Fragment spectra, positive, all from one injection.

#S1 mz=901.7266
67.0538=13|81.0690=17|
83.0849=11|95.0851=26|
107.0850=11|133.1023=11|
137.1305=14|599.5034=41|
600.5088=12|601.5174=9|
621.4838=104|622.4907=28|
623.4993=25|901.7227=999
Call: Ion formula probably C57H98NaO6+. Observed at 588 s.
Annotated peaks: m/z 67.0538 C5H7+; m/z 81.0690 C6H9+; m/z 83.0849 C6H11+; m/z 95.0851 C7H11+; m/z 107.0850 C8H11+; m/z 599.5034 C39H67O4+; m/z 621.4838 C39H66NaO4+; m/z 622.4907 C39H67NaO4+•; m/z 623.4993 C39H68NaO4+; m/z 901.7227 C57H98NaO6+ (precursor)

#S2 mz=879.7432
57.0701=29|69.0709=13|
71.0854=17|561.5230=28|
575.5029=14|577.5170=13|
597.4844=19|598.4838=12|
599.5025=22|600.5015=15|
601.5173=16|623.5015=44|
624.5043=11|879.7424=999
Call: Likely formula C57H98O6 ([M+H]+, ion C57H99O6+). Likely class: Glycerolipids. Estimated probability 0.89. Observed at 635 s.
Annotated peaks: m/z 57.0701 C4H9+; m/z 71.0854 C5H11+; m/z 561.5230 C37H69O3+; m/z 575.5029 C37H67O4+; m/z 577.5170 C37H69O4+; m/z 597.4844 C39H65O4+; m/z 599.5025 C39H67O4+; m/z 601.5173 C39H69O4+; m/z 623.5015 C41H67O4+; m/z 879.7424 C57H99O6+ (precursor)

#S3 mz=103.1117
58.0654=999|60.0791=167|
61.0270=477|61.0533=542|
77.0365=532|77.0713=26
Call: Ion formula probably C6H15O+. This scan alone may not settle the call. Some main peaks are unassigned, so the spectrum may be mixed. Observed at 535 s.

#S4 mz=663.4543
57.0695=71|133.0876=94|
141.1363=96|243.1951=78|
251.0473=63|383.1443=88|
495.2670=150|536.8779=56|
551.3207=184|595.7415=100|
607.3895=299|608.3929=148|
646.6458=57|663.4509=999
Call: [M+H]+ of C42H63O4P; a weak lead is Tris(2,4-di-tert-butylphenyl)phosphate, CC(C)(C)c1ccc(OP(=O)(Oc2ccc(C(C)(C)C)cc2C(C)(C)C)Oc2ccc(C(C)(C)C)cc2C(C)(C)C)c(C(C)(C)C)c1 or something close to it. Observed at 524 s.

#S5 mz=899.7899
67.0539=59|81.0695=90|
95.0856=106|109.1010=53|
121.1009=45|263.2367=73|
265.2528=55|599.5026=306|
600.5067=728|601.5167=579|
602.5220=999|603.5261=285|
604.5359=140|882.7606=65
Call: Composition C57H104NO6+; not identified further. What was isolated is the M+1 isotope of that ion. Observed at 612 s.

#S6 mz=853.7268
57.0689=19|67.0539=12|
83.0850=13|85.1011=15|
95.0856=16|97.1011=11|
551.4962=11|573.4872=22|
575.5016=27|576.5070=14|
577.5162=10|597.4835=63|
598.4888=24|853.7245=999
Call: Likely formula C53H98O6 ([M+Na]+, ion C53H98NaO6+). Likely class: Glycerolipids. Estimated probability 0.80. Observed at 631 s.
Annotated peaks: m/z 57.0689 C4H9+; m/z 67.0539 C5H7+; m/z 83.0850 C6H11+; m/z 85.1011 C6H13+; m/z 95.0856 C7H11+; m/z 97.1011 C7H13+; m/z 573.4872 C37H65O4+; m/z 597.4835 C37H66NaO4+; m/z 853.7245 C53H98NaO6+ (precursor)

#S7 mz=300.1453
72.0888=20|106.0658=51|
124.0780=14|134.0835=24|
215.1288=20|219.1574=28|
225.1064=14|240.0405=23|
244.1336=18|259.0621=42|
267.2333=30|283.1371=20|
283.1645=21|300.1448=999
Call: No annotation. Observed at 540 s.

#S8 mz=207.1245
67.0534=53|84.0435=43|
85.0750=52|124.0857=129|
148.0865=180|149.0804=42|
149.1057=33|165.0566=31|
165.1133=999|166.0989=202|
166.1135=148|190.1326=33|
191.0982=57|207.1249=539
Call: Likely formula C10H14N4O ([M+H]+, ion C10H15N4O+). This scan alone may not settle the call. Estimated probability 0.80. Observed at 623 s.
Annotated peaks: m/z 67.0534 C5H7+; m/z 84.0435 C4H6NO+; m/z 85.0750 C4H9N2+; m/z 124.0857 C6H10N3+; m/z 148.0865 C8H10N3+; m/z 165.1133 C8H13N4+; m/z 207.1249 C10H15N4O+ (precursor)

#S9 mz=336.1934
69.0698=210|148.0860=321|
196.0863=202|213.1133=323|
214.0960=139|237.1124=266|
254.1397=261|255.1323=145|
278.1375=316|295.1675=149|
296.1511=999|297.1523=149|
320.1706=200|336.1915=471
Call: Low-mass fragments fit 148.0860 C8H10N3+, 69.0698 C5H9+. Observed at 524 s.

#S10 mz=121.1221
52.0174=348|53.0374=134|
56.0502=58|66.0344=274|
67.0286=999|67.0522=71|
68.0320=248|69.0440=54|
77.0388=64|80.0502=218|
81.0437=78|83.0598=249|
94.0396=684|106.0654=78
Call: No confident match or formula. Observed at 597 s.

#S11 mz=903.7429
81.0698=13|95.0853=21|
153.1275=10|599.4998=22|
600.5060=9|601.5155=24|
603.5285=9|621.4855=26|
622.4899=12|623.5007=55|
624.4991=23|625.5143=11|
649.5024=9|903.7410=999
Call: Ion formula probably C57H100NaO6+. Observed at 613 s.
Annotated peaks: m/z 81.0698 C6H9+; m/z 95.0853 C7H11+; m/z 153.1275 C10H17O+; m/z 625.5143 C39H70NaO4+; m/z 903.7410 C57H100NaO6+ (precursor)

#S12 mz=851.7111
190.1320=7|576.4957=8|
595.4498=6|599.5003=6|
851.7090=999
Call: Ion formula probably C53H96NaO6+. This scan alone may not settle the call. Observed at 607 s.

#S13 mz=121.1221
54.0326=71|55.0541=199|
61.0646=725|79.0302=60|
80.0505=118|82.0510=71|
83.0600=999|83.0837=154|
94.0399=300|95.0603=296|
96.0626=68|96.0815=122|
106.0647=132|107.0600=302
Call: The ion at 61.0646 would be the monomer if this is a proton-bound dimer. Low-mass fragments fit 61.0646 C3H9O+. Observed at 522 s.

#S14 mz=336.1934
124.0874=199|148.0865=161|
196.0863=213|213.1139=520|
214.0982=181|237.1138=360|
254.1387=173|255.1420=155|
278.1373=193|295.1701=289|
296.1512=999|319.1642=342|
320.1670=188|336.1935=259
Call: Low-mass fragments fit 148.0865 C8H10N3+. Observed at 553 s.

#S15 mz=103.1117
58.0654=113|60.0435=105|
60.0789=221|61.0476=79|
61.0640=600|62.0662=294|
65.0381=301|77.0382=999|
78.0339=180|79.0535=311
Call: Ion formula probably C6H15O+. This scan alone may not settle the call. Some main peaks are unassigned, so the spectrum may be mixed. Observed at 620 s.

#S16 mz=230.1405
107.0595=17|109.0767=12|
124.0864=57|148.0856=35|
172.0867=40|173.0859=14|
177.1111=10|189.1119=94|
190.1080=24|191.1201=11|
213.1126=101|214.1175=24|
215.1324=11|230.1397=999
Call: Ion formula probably C12H16N5+. Estimated probability 0.64. Observed at 615 s.
Annotated peaks: m/z 107.0595 C6H7N2+; m/z 109.0767 C6H9N2+; m/z 124.0864 C6H10N3+; m/z 148.0856 C8H10N3+; m/z 172.0867 C10H10N3+; m/z 190.1080 C9H12N5+; m/z 213.1126 C12H13N4+; m/z 230.1397 C12H16N5+ (precursor)

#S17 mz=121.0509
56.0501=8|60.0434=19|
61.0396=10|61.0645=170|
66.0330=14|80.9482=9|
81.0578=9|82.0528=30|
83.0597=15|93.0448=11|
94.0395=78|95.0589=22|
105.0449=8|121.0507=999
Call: Ion formula probably C5H5N4+. Observed at 556 s.

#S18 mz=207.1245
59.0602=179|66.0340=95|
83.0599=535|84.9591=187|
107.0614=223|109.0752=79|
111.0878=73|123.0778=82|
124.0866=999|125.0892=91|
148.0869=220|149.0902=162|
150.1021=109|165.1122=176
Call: Likely formula C10H14N4O ([M+H]+, ion C10H15N4O+). Estimated probability 0.80. Observed at 574 s.
Annotated peaks: m/z 59.0602 C2H7N2+; m/z 66.0340 C4H4N+; m/z 83.0599 C4H7N2+; m/z 109.0752 C6H9N2+; m/z 124.0866 C6H10N3+; m/z 148.0869 C8H10N3+; m/z 150.1021 C8H12N3+; m/z 165.1122 C8H13N4+

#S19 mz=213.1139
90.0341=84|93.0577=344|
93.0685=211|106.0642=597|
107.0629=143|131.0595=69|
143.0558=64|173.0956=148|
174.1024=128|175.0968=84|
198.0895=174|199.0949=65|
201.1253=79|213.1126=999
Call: Likely formula C12H12N4 ([M+H]+, ion C12H13N4+). Estimated probability 0.78. Observed at 540 s.
Annotated peaks: m/z 90.0341 C6H4N+; m/z 93.0577 C6H7N+•; m/z 106.0642 C7H8N+; m/z 131.0595 C8H7N2+; m/z 174.1024 C10H12N3+; m/z 175.0968 C9H11N4+; m/z 198.0895 C11H10N4+•; m/z 213.1126 C12H13N4+ (precursor)

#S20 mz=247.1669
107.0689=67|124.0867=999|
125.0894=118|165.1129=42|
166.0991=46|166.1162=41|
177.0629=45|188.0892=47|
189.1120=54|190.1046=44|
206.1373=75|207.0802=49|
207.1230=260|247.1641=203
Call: Ion formula probably C12H19N6+. This scan alone may not settle the call. Estimated probability 0.83. Observed at 555 s.
Annotated peaks: m/z 124.0867 C6H10N3+; m/z 165.1129 C8H13N4+; m/z 247.1641 C12H19N6+ (precursor)

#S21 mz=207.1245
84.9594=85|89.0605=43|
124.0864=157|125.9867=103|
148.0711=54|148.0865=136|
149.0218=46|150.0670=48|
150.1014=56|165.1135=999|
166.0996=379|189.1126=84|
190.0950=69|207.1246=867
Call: Composition C10H15N4O+; not identified further. This scan alone may not settle the call. Estimated probability 0.95. Observed at 532 s.
Annotated peaks: m/z 124.0864 C6H10N3+; m/z 148.0865 C8H10N3+; m/z 150.1014 C8H12N3+; m/z 165.1135 C8H13N4+; m/z 189.1126 C10H13N4+; m/z 207.1246 C10H15N4O+ (precursor)

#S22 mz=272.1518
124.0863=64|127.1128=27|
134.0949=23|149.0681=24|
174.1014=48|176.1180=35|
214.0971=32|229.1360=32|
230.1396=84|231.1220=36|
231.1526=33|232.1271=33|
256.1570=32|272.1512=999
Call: Mass differences fit C2H2O to 230.1396. Low-mass fragments fit 124.0863 C6H10N3+. Observed at 548 s.

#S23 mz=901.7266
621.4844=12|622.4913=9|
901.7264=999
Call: Ion formula probably C57H98NaO6+. Observed at 586 s.
Annotated peaks: m/z 622.4913 C39H67NaO4+•; m/z 901.7264 C57H98NaO6+ (precursor)

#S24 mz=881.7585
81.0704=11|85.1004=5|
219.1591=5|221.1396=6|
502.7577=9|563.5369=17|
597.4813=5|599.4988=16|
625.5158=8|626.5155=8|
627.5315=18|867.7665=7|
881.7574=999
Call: Ion formula probably C57H101O6+. Observed at 658 s.
Annotated peaks: m/z 81.0704 C6H9+; m/z 85.1004 C6H13+; m/z 219.1591 C11H23O4+; m/z 563.5369 C37H71O3+; m/z 625.5158 C41H69O4+; m/z 627.5315 C41H71O4+; m/z 881.7574 C57H101O6+ (precursor)

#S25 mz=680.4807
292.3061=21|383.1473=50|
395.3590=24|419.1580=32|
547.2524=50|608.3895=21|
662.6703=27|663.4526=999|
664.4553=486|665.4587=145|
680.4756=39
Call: Likely Tris(2,4-di-tert-butylphenyl)phosphate, CC(C)(C)c1ccc(OP(=O)(Oc2ccc(C(C)(C)C)cc2C(C)(C)C)Oc2ccc(C(C)(C)C)cc2C(C)(C)C)c(C(C)(C)C)c1 (C42H63O4P, [M+NH4]+). Likely class: Organic phosphoric acids and derivatives. This scan alone may not settle the call. Estimated probability 0.75. Observed at 555 s.
Annotated peaks: m/z 663.4526 C42H64O4P+; m/z 680.4756 C42H67NO4P+ (precursor)
Ranked candidates for C42H63O4P [M+NH4]+: Tris(2,4-di-tert-butylphenyl)phosphate, CC(C)(C)c1ccc(OP(=O)(Oc2ccc(C(C)(C)C)cc2C(C)(C)C)Oc2ccc(C(C)(C)C)cc2C(C)(C)C)c(C(C)(C)C)c1 75%; not listed 25%

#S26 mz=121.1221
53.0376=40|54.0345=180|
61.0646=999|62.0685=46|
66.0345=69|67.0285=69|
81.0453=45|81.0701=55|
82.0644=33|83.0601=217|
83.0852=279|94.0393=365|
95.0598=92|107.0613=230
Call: The ion at 61.0646 would be the monomer if this is a proton-bound dimer. Low-mass fragments fit 61.0646 C3H9O+. Observed at 552 s.

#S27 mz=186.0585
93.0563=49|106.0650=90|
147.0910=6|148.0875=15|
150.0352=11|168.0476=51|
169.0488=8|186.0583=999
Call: Likely formula C8H11NO2S ([M+H]+, ion C8H12NO2S+). Likely class: Pyridines and derivatives. This scan alone may not settle the call. Estimated probability 0.93. Observed at 683 s.
Annotated peaks: m/z 93.0563 C6H7N+•; m/z 106.0650 C7H8N+; m/z 168.0476 C8H10NOS+; m/z 186.0583 C8H12NO2S+ (precursor)

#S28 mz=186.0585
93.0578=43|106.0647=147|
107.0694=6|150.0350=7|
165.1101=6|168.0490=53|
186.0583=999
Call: Likely formula C8H11NO2S ([M+H]+, ion C8H12NO2S+). Likely class: Pyridines and derivatives. This scan alone may not settle the call. Estimated probability 0.93. Observed at 539 s.
Annotated peaks: m/z 93.0578 C6H7N+•; m/z 106.0647 C7H8N+; m/z 186.0583 C8H12NO2S+ (precursor)

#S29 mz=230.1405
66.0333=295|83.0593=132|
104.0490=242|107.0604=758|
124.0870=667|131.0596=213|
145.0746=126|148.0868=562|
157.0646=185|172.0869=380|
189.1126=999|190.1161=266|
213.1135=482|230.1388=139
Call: Ion formula probably C12H16N5+. Estimated probability 0.80. Observed at 648 s.
Annotated peaks: m/z 66.0333 C4H4N+; m/z 83.0593 C4H7N2+; m/z 104.0490 C7H6N+; m/z 107.0604 C6H7N2+; m/z 124.0870 C6H10N3+; m/z 131.0596 C8H7N2+; m/z 148.0868 C8H10N3+; m/z 172.0869 C10H10N3+; m/z 189.1126 C10H13N4+; m/z 213.1135 C12H13N4+; m/z 230.1388 C12H16N5+ (precursor)

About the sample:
Study design: Metabolite profiles of mouse gastric antrum and corpus tissue are compared with their isolated glands. The design supports comparing antrum with corpus, and each tissue with its isolated glands.
Sample: run type: pooled QC; method: lipidomics CSH positive MS/MS
Title: Metabolomics Workbench ST000354 - GNPS - Metabolite comparison of mouse gastric tissue and glands
Repository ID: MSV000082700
